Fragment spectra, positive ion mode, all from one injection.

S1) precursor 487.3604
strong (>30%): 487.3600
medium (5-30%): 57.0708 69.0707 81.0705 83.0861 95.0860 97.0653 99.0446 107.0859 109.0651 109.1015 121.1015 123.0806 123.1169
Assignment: Ion C25H52NaO7+, likely [M+Na]+ of C25H52O7; structure open. This ion alone may not settle the call. Eluted at 711 s.
Peak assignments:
57.0708 C4H9+
69.0707 C5H9+
81.0705 C6H9+
83.0861 C6H11+
95.0860 C7H11+
97.0653 C6H9O+
99.0446 C5H7O2+
107.0859 C8H11+
109.0651 C7H9O+
109.1015 C8H13+
123.1169 C9H15+
487.3600 C25H52NaO7+ (precursor)

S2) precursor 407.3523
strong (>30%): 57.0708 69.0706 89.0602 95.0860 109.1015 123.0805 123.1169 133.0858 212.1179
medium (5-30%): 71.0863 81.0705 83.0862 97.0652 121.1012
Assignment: Ion C26H47O3+, likely [M+H]+ of C26H46O3; structure open. Eluted at 700 s.
Peak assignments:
57.0708 C4H9+
69.0706 C5H9+
71.0863 C5H11+
81.0705 C6H9+
83.0862 C6H11+
95.0860 C7H11+
97.0652 C6H9O+
109.1015 C8H13+
123.1169 C9H15+

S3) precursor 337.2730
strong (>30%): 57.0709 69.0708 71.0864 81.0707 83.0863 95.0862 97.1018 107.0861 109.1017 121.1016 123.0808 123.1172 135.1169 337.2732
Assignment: Ion formula probably C21H37O3+. Eluted at 719 s.
Peak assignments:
57.0709 C4H9+
69.0708 C5H9+
71.0864 C5H11+
81.0707 C6H9+
83.0863 C6H11+
95.0862 C7H11+
97.1018 C7H13+
107.0861 C8H11+
109.1017 C8H13+
123.1172 C9H15+
135.1169 C10H15+
337.2732 C21H37O3+ (precursor)

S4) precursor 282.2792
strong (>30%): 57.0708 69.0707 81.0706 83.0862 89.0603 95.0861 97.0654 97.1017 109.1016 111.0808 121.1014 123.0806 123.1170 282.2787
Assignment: Tentatively the lipid FA 18:1 amide (C18H35NO, [M+H]+). Eluted at 714 s.
Peak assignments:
57.0708 C4H9+
69.0707 C5H9+
81.0706 C6H9+
83.0862 C6H11+
95.0861 C7H11+
97.0654 C6H9O+
97.1017 C7H13+
109.1016 C8H13+
111.0808 C7H11O+
123.1170 C9H15+
282.2787 C18H36NO+ (precursor)

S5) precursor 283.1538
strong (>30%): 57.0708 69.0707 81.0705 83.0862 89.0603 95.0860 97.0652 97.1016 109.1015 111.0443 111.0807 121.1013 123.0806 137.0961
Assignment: Ion C15H23O5+, likely [M+H]+ of C15H22O5; structure open. Eluted at 691 s.
Peak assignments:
57.0708 C4H9+
69.0707 C5H9+
81.0705 C6H9+
83.0862 C6H11+
89.0603 C4H9O2+
95.0860 C7H11+
97.0652 C6H9O+
97.1016 C7H13+
109.1015 C8H13+
111.0443 C6H7O2+
111.0807 C7H11O+

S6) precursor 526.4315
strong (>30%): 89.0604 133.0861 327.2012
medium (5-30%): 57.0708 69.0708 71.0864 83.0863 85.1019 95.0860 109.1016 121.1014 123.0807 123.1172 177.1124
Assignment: Ion C27H60NO8+, likely [M+NH4]+ of C27H56O8; structure open. Class: Organooxygen compounds. A better scan would help confirm this. Eluted at 684 s.
Peak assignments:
57.0708 C4H9+
69.0708 C5H9+
71.0864 C5H11+
83.0863 C6H11+
85.1019 C6H13+
95.0860 C7H11+
109.1016 C8H13+
123.1172 C9H15+
327.2012 C14H31O8+
Ranked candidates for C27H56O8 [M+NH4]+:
CCCCCCCCCCCCCOCCOCCOCCOCCOCCOCCOCCO 0.17
CCCCCCCCCCCC(C)OCCOCCOCCOCCOCCOCCOCCO (in silico) 0.09
none of these 0.74

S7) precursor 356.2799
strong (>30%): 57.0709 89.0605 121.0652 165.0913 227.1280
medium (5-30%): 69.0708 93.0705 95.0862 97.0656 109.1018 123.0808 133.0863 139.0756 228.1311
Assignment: [M+NH4]+ of C20H34O4; best candidate, uncertain: CC(C)(C)CC(C)(C)c1ccc(OCCOCCOCCO)cc1. Eluted at 667 s.
Peak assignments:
57.0709 C4H9+
69.0708 C5H9+
93.0705 C7H9+
95.0862 C7H11+
97.0656 C6H9O+
109.1018 C8H13+
121.0652 C8H9O+
139.0756 C8H11O2+
165.0913 C10H13O2+
227.1280 C12H19O4+
Ranked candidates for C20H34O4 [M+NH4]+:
CC(C)(C)CC(C)(C)c1ccc(OCCOCCOCCO)cc1 0.70
none of these 0.30

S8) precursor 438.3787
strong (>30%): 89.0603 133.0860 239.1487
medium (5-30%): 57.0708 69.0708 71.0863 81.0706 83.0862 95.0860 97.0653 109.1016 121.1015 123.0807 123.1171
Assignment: Ion C23H52NO6+, likely [M+NH4]+ of C23H48O6; structure open. A better scan would help confirm this. Eluted at 698 s.
Peak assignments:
57.0708 C4H9+
69.0708 C5H9+
71.0863 C5H11+
81.0706 C6H9+
83.0862 C6H11+
95.0860 C7H11+
97.0653 C6H9O+
109.1016 C8H13+
123.1171 C9H15+
239.1487 C10H23O6+
Ranked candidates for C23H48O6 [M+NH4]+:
2-[2-[2-[2-(2-tridecoxyethoxy)ethoxy]ethoxy]ethoxy]ethanol, CCCCCCCCCCCCCOCCOCCOCCOCCOCCO 0.17
CCCCCCCCCCCC(C)OCCOCCOCCOCCOCCO (in silico) 0.04
none of these 0.79

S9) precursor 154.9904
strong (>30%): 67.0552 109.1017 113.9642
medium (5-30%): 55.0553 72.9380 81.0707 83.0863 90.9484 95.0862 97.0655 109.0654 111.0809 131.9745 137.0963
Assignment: Likely iron adduct ion: FeC4H7N2O+. Eluted at 677 s.

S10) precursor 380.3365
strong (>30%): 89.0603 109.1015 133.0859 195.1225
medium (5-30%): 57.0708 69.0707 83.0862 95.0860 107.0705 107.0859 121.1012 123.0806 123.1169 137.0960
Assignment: Likely 3,6,9,12-Tetraoxatetracosan-1-ol, CCCCCCCCCCCCOCCOCCOCCOCCO or a close isomer (C20H42O5, [M+NH4]+). Class: Organooxygen compounds. Eluted at 700 s.
Peak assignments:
57.0708 C4H9+
69.0707 C5H9+
83.0862 C6H11+
95.0860 C7H11+
107.0705 C4H11O3+
107.0859 C8H11+
109.1015 C8H13+
123.1169 C9H15+
195.1225 C8H19O5+
Ranked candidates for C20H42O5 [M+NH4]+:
3,6,9,12-Tetraoxatetracosan-1-ol, CCCCCCCCCCCCOCCOCCOCCOCCO 0.42
none of these 0.58

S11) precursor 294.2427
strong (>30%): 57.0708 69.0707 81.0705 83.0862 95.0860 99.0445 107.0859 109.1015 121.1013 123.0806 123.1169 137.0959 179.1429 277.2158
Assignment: Ion formula probably C18H32NO2+. Eluted at 701 s.
Peak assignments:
57.0708 C4H9+
69.0707 C5H9+
81.0705 C6H9+
83.0862 C6H11+
95.0860 C7H11+
99.0445 C5H7O2+
107.0859 C8H11+
109.1015 C8H13+
123.1169 C9H15+
179.1429 C12H19O+
277.2158 C18H29O2+ (NH3 lost)

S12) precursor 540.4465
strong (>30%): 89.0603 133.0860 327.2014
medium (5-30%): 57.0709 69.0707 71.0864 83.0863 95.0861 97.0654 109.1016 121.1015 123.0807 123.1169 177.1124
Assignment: [M+NH4]+ of C28H58O8; a weak lead is CCCCCCCCCCCCCCOCCOCCOCCOCCOCCOCCOCCO or something close to it. Class: Organooxygen compounds. A better scan would help confirm this. Eluted at 713 s.
Peak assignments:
57.0709 C4H9+
69.0707 C5H9+
71.0864 C5H11+
83.0863 C6H11+
95.0861 C7H11+
97.0654 C6H9O+
109.1016 C8H13+
123.1169 C9H15+
327.2014 C14H31O8+
Ranked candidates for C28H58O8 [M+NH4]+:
CCCCCCCCCCCCCCOCCOCCOCCOCCOCCOCCOCCO 0.55
none of these 0.45

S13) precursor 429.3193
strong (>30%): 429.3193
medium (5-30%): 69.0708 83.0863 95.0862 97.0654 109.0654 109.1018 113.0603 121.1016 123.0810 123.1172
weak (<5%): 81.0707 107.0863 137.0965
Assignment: [M+Na]+ of C22H46O6; a weak lead is Laureth-5, CCCCCCCCCCCCOCCOCCOCCOCCOCCO or something close to it. Class: Organooxygen compounds. This ion alone may not settle the call. Eluted at 688 s.
Peak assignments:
69.0708 C5H9+
81.0707 C6H9+
83.0863 C6H11+
95.0862 C7H11+
97.0654 C6H9O+
107.0863 C8H11+
109.0654 C7H9O+
109.1018 C8H13+
113.0603 C6H9O2+
123.1172 C9H15+
429.3193 C22H46NaO6+ (precursor)

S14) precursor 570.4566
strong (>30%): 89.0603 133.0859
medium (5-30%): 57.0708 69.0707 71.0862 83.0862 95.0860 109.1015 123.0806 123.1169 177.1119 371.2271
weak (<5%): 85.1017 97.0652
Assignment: Ion C29H64NO9+, likely [M+NH4]+ of C29H60O9; structure open. Class: Organooxygen compounds. Eluted at 711 s.
Peak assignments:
57.0708 C4H9+
69.0707 C5H9+
71.0862 C5H11+
83.0862 C6H11+
85.1017 C6H13+
89.0603 C4H9O2+
95.0860 C7H11+
97.0652 C6H9O+
109.1015 C8H13+
123.1169 C9H15+
177.1119 C8H17O4+
371.2271 C16H35O9+
Ranked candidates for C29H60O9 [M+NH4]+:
CCCCCCCCCCCCCOCCOCCOCCOCCOCCOCCOCCOCCO 0.22
CCCCCCCCCCCC(C)OCCOCCOCCOCCOCCOCCOCCOCCO 0.15
none of these 0.63

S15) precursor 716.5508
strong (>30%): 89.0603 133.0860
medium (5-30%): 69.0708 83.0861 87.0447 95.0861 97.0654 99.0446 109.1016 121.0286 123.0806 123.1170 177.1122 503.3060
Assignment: Small ions: 89.0603 C4H9O2+, 87.0447 C4H7O2+, 83.0861 C6H11+, 69.0708 C5H9+. Eluted at 695 s.

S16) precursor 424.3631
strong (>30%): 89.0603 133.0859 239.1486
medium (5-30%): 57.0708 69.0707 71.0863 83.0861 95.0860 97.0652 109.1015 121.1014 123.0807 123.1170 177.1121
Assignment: Likely Laureth-5, CCCCCCCCCCCCOCCOCCOCCOCCOCCO or a close isomer (C22H46O6, [M+NH4]+). Class: Organooxygen compounds. Eluted at 711 s.
Peak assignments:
57.0708 C4H9+
69.0707 C5H9+
71.0863 C5H11+
83.0861 C6H11+
95.0860 C7H11+
97.0652 C6H9O+
109.1015 C8H13+
123.1170 C9H15+
239.1486 C10H23O6+
Ranked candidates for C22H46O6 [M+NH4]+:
Laureth-5, CCCCCCCCCCCCOCCOCCOCCOCCOCCO 0.18
CCCCCCCCCCC(C)OCCOCCOCCOCCOCCO 0.08
CCCCCCCCCC(CC)OCCOCCOCCOCCOCCO 0.05
none of these 0.69

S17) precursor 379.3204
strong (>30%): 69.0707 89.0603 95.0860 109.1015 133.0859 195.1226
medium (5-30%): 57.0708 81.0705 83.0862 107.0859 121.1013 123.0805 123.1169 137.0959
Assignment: Small ions: 89.0603 C4H9O2+, 83.0862 C6H11+, 69.0707 C5H9+, 57.0708 C4H9+. Eluted at 701 s.

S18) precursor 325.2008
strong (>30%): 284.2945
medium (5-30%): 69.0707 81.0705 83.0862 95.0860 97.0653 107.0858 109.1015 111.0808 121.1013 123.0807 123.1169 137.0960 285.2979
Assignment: Small ions: 83.0862 C6H11+, 69.0707 C5H9+. Eluted at 686 s.

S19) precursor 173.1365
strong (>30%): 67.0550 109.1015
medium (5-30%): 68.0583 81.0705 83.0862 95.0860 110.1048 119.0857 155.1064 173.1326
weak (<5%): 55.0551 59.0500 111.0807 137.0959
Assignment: The ion is C9H18NO2+. The selected precursor is its M+1 isotope peak. Eluted at 691 s.

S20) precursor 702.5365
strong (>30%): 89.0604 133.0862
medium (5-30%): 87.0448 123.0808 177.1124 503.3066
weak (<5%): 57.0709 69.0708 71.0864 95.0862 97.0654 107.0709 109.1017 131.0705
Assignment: Ion C35H76NO12+, likely [M+NH4]+ of C35H72O12; structure open. Class: Organooxygen compounds. Eluted at 675 s.
Peak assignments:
87.0448 C4H7O2+
89.0604 C4H9O2+
95.0862 C7H11+
97.0654 C6H9O+
107.0709 C4H11O3+
109.1017 C8H13+
177.1124 C8H17O4+
503.3066 C22H47O12+
Ranked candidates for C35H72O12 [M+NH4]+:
CCCCCCCCCCCCCOCCOCCOCCOCCOCCOCCOCCOCCOCCOCCOCCO 0.46
CC(C)CCCCCCCCCCOCCOCCOCCOCCOCCOCCOCCOCCOCCOCCOCCO 0.04
none of these 0.50

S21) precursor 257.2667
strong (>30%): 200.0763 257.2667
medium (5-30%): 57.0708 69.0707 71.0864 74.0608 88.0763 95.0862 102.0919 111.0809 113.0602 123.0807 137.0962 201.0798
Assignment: Ion formula probably C16H34NO+. The selected precursor is its M+1 isotope peak. Eluted at 675 s.

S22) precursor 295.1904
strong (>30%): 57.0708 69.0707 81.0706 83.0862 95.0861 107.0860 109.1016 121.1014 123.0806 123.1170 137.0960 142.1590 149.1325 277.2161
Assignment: Ion formula probably C17H27O4+. Eluted at 694 s.
Peak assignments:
57.0708 C4H9+
69.0707 C5H9+
81.0706 C6H9+
83.0862 C6H11+
95.0861 C7H11+
107.0860 C8H11+
109.1016 C8H13+
123.1170 C9H15+
149.1325 C11H17+

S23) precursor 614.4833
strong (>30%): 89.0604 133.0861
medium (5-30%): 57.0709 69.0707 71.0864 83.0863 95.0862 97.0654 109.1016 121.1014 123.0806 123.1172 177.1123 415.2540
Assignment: Ion formula probably C31H68NO10+. Eluted at 707 s.
Peak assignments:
57.0709 C4H9+
69.0707 C5H9+
71.0864 C5H11+
83.0863 C6H11+
89.0604 C4H9O2+
95.0862 C7H11+
97.0654 C6H9O+
109.1016 C8H13+
123.1172 C9H15+
177.1123 C8H17O4+
415.2540 C18H39O10+
Ranked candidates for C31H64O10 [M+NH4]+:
CCCCCCCCCCCCCOCCOCCOCCOCCOCCOCCOCCOCCOCCO 0.38
none of these 0.62

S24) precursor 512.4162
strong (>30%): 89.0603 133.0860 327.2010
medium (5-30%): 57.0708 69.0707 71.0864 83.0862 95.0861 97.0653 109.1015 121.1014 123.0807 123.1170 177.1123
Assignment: [M+NH4]+ of C26H54O8; a weak lead is Dodecylheptaglycol, CCCCCCCCCCCCOCCOCCOCCOCCOCCOCCOCCO or something close to it. Class: Organooxygen compounds. A better scan would help confirm this. Eluted at 696 s.
Peak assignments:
57.0708 C4H9+
69.0707 C5H9+
71.0864 C5H11+
83.0862 C6H11+
89.0603 C4H9O2+
95.0861 C7H11+
97.0653 C6H9O+
109.1015 C8H13+
123.1170 C9H15+
177.1123 C8H17O4+
327.2010 C14H31O8+
Ranked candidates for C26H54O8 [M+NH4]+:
Dodecylheptaglycol, CCCCCCCCCCCCOCCOCCOCCOCCOCCOCCOCCO 0.58
none of these 0.42

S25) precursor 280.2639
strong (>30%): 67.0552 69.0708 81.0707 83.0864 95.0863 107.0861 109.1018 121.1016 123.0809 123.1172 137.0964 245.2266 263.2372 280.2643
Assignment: Tentatively the lipid FA 18:2 amide (C18H33NO, [M+H]+). Eluted at 668 s.
Peak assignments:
67.0552 C5H7+
69.0708 C5H9+
81.0707 C6H9+
83.0864 C6H11+
95.0863 C7H11+
107.0861 C8H11+
109.1018 C8H13+
123.1172 C9H15+
245.2266 C18H29+ (H2O + NH3 lost)
263.2372 C18H31O+ (NH3 lost)
280.2643 C18H34NO+ (precursor)

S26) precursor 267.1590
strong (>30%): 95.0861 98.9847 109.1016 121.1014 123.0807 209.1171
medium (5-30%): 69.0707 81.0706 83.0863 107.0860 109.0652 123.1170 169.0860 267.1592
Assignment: The ion is C15H23O4+. Eluted at 693 s.
Peak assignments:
69.0707 C5H9+
81.0706 C6H9+
83.0863 C6H11+
95.0861 C7H11+
107.0860 C8H11+
109.0652 C7H9O+
109.1016 C8H13+
123.1170 C9H15+
169.0860 C9H13O3+ (C6H10O lost)
209.1171 C12H17O3+ (C3H6O lost)
267.1592 C15H23O4+ (precursor)

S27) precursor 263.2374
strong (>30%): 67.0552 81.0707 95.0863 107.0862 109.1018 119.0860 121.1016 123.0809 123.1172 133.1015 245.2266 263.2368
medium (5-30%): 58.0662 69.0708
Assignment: Ion formula probably C18H31O+. Eluted at 671 s.
Peak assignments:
67.0552 C5H7+
69.0708 C5H9+
81.0707 C6H9+
95.0863 C7H11+
107.0862 C8H11+
109.1018 C8H13+
119.0860 C9H11+
123.1172 C9H15+
245.2266 C18H29+ (H2O lost)
263.2368 C18H31O+ (precursor)

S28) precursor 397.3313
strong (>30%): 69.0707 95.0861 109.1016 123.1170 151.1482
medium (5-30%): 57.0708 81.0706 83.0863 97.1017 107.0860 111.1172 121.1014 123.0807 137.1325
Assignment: Ion C24H45O4+, likely [M+H]+ of C24H44O4; structure open. Eluted at 692 s.
Peak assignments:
57.0708 C4H9+
69.0707 C5H9+
81.0706 C6H9+
83.0863 C6H11+
95.0861 C7H11+
97.1017 C7H13+
107.0860 C8H11+
109.1016 C8H13+
111.1172 C8H15+
123.1170 C9H15+
137.1325 C10H17+
151.1482 C11H19+

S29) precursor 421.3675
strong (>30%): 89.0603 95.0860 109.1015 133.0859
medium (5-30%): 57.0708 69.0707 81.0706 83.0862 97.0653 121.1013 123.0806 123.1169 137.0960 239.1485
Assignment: Ion C27H49O3+, likely [M+H]+ of C27H48O3; structure open. Eluted at 712 s.
Peak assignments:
57.0708 C4H9+
69.0707 C5H9+
81.0706 C6H9+
83.0862 C6H11+
95.0860 C7H11+
97.0653 C6H9O+
109.1015 C8H13+
123.1169 C9H15+

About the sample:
Listed for the study as a whole: Synechococcus, environmental samples
Instrument: Q Exactive
Method: Pos mode, MS2
Project: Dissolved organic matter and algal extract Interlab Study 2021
